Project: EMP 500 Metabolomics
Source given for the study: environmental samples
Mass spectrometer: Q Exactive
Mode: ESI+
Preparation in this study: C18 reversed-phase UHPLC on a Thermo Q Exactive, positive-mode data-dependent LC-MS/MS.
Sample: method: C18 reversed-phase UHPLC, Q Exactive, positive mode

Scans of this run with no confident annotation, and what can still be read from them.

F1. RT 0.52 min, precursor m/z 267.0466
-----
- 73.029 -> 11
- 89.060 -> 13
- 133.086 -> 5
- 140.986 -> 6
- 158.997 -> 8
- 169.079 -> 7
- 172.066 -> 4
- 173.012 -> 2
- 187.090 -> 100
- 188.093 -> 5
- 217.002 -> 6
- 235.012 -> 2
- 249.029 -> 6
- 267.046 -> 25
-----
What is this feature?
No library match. Ranked ion formulas (unconfirmed): C8H15N2O4S2+ (score 0.14, explains 60%). Losses from the precursor: SO3 to 187.090. By mass alone: 89.060 C4H9O2+, 73.029 C3H5O2+.

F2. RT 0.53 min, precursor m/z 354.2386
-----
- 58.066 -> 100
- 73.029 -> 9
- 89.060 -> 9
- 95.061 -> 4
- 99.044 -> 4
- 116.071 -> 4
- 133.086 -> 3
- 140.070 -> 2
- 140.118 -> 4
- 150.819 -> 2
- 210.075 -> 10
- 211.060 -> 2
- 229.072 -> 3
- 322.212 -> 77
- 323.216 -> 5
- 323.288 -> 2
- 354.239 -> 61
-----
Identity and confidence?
Best ion formula, uncertain: C18H32N3O4+. (p = 0.79).
Peaks:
58.066 = C3H8N+
73.029 = C3H5O2+
140.118 = C7H14N3+
322.212 = C17H28N3O3+
354.239 = precursor

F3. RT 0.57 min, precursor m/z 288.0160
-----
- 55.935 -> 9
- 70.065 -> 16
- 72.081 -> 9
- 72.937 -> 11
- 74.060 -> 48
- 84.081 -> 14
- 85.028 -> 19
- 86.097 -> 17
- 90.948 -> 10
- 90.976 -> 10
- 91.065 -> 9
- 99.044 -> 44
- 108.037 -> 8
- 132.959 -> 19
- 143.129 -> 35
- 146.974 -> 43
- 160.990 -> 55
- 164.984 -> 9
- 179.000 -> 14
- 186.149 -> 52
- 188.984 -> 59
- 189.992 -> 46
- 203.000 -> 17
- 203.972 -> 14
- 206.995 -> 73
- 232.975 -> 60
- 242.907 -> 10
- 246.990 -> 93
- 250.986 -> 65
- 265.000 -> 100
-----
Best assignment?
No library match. No formula scored well. By mass alone: 99.044 C5H7O2+, 86.097 C5H12N+, 85.028 C4H5O2+, 84.081 C5H10N+, 74.060 C3H8NO+, 72.081 C4H10N+, 70.065 C4H8N+.

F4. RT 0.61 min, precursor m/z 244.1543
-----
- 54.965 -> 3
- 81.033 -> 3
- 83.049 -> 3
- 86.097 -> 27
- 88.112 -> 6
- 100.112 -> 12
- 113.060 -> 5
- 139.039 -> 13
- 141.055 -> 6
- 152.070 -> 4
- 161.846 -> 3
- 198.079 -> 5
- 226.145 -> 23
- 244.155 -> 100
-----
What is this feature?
Best ion formula, uncertain: C12H22NO4+. (p = 0.79).
Peaks:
81.033 = C5H5O+
83.049 = C5H7O+
86.097 = C5H12N+
88.112 = C5H14N+
100.112 = C6H14N+
113.060 = C6H9O2+
141.055 = C7H9O3+
226.145 = C12H20NO3+
244.155 = precursor

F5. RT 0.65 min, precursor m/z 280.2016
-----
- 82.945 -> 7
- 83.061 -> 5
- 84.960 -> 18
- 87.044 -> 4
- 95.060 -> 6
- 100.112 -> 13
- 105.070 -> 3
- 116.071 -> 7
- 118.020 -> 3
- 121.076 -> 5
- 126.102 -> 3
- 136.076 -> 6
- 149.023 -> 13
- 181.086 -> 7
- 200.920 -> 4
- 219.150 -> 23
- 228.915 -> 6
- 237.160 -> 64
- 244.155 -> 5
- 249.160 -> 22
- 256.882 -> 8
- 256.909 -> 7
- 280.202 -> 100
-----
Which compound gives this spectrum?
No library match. Ranked ion formulas (unconfirmed): C15H26N3O2+ (score 0.09, explains 60%). Losses from the precursor: CH5N to 249.160. By mass alone: 136.076 C8H10NO+, 126.102 C6H12N3+, 121.076 C7H9N2+, 116.071 C5H10NO2+, 100.112 C6H14N+, 95.060 C5H7N2+, 87.044 C4H7O2+, 83.061 C4H7N2+.

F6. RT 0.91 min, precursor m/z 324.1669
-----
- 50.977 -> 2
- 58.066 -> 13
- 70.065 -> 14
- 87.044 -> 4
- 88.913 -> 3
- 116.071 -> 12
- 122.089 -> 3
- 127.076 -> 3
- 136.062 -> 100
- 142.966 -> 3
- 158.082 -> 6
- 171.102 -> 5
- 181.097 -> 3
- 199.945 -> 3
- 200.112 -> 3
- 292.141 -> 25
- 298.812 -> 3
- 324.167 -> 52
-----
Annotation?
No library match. No formula scored well. Losses from the precursor: CH4O to 292.141. By mass alone: 171.102 C9H15O3+, 158.082 C7H12NO3+, 116.071 C5H10NO2+, 70.065 C4H8N+, 58.066 C3H8N+.

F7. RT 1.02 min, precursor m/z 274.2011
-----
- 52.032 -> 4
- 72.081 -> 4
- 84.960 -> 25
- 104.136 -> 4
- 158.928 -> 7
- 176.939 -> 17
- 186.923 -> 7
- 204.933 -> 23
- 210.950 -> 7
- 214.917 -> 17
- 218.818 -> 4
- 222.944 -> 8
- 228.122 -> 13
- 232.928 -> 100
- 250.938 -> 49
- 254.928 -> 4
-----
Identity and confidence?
Reads as inorganic or metal-containing ion. (p = 0.80)

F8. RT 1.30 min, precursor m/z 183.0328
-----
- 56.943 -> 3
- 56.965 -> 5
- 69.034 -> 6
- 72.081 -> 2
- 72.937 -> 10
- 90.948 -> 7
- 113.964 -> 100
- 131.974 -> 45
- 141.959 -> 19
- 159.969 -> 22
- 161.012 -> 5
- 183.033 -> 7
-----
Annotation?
Reads as iron adduct ion (FeC7H13NO+). (p = 0.76)

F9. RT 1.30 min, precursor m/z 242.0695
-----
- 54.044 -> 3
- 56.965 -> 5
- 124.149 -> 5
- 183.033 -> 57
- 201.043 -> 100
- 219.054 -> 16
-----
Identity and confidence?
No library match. Ranked ion formulas (unconfirmed): C7H16NO6S+ (score 0.35, explains 63%).

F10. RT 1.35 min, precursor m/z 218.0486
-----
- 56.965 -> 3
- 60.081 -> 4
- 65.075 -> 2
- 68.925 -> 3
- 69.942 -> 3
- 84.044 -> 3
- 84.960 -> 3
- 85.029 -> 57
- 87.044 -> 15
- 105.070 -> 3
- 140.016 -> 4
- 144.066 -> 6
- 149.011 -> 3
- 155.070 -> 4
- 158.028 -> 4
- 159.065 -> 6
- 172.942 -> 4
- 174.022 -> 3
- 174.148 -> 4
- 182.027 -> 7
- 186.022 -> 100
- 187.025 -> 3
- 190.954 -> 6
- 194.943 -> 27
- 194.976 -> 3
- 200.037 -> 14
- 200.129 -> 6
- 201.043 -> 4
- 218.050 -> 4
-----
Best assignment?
Best ion formula, uncertain: C8H12NO4S+. (p = 0.59).
Peaks:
85.029 = C4H5O2+
87.044 = C4H7O2+
140.016 = C6H6NOS+
144.066 = C6H10NO3+
155.070 = C8H11O3+
159.065 = C7H11O4+
182.027 = C8H8NO2S+
186.022 = C7H8NO3S+
200.037 = C8H10NO3S+
218.050 = precursor

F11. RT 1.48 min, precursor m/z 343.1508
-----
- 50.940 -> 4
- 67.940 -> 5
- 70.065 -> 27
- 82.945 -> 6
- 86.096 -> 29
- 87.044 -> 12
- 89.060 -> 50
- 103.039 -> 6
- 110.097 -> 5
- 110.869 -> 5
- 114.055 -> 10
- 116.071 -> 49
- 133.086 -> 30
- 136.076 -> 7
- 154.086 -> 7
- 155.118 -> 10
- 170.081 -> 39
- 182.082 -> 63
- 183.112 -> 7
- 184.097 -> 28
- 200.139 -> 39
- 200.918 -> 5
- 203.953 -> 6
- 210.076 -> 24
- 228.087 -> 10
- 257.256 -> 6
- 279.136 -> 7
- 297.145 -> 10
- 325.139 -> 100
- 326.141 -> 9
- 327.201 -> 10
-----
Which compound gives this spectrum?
Best ion formula, uncertain: C15H23N2O7+. (p = 0.59).
Peaks:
70.065 = C4H8N+
86.096 = C5H12N+
87.044 = C4H7O2+
89.060 = C4H9O2+
103.039 = C4H7O3+
110.097 = C7H12N+
114.055 = C5H8NO2+
116.071 = C5H10NO2+
133.086 = C6H13O3+
136.076 = C8H10NO+
154.086 = C8H12NO2+
155.118 = C8H15N2O+
170.081 = C8H12NO3+
182.082 = C9H12NO3+
184.097 = C9H14NO3+
210.076 = C10H12NO4+
228.087 = C10H14NO5+
297.145 = C14H21N2O5+
325.139 = C15H21N2O6+

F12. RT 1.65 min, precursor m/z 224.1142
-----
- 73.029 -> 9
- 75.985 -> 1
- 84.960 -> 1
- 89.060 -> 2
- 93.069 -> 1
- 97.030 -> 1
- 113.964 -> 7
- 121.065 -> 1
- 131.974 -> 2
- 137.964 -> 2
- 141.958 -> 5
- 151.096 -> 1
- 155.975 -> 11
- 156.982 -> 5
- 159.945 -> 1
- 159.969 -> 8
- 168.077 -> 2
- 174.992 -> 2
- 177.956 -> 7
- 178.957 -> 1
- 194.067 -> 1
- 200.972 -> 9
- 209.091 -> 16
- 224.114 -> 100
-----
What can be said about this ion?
Ion C8H18NO6+, likely [M+NH4]+ of C8H14O6; structure open.

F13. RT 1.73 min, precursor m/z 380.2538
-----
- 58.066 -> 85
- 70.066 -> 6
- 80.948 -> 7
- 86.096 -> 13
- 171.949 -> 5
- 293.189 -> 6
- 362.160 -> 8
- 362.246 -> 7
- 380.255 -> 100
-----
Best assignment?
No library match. Ranked ion formulas (unconfirmed): C20H34N3O4+ (score 0.86, explains 63%); C18H39NO5P+ (score 0.11, explains 72%). Top candidate: [M+H]+ of C20H33N3O4. If C20H34N3O4+: fragment formulas: 86.096 C5H12N+, 70.066 C4H8N+, 58.066 C3H8N+.

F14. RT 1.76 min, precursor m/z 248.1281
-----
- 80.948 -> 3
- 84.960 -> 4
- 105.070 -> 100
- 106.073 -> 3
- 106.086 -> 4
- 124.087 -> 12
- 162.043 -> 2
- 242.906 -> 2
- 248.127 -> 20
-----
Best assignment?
Best ion formula, uncertain: C14H18NO3+. (p = 0.54).
Peaks:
105.070 = C8H9+
248.127 = precursor

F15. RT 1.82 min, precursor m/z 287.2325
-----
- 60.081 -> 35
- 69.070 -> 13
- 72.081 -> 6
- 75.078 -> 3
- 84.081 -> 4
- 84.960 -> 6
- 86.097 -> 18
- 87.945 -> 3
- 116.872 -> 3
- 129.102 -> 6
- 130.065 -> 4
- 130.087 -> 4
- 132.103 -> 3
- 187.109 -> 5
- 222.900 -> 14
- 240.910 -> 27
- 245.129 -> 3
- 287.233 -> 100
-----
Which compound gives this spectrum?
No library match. No formula scored well. By mass alone: 132.103 C6H14NO2+, 130.087 C6H12NO2+, 86.097 C5H12N+, 84.081 C5H10N+, 72.081 C4H10N+, 69.070 C5H9+, 60.081 C3H10N+.

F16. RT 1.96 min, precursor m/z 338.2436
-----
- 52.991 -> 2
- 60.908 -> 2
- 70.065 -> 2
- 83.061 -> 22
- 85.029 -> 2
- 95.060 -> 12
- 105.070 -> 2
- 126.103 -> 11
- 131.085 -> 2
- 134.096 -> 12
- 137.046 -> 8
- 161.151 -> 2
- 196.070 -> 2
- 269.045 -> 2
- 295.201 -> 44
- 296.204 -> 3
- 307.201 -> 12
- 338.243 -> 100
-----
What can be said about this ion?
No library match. Ranked ion formulas (unconfirmed): C18H32N3O3+ (score 0.87, explains 73%). Top candidate: [M+H]+ of C18H31N3O3. If C18H32N3O3+: peaks explained: 307.201 C17H27N2O3+, 295.201 C16H27N2O3+, 134.096 C9H12N+, 126.103 C6H12N3+, 105.070 C8H9+, 95.060 C5H7N2+, 85.029 C4H5O2+, 83.061 C4H7N2+, 70.065 C4H8N+. Losses from the precursor: CH5N to 307.201.
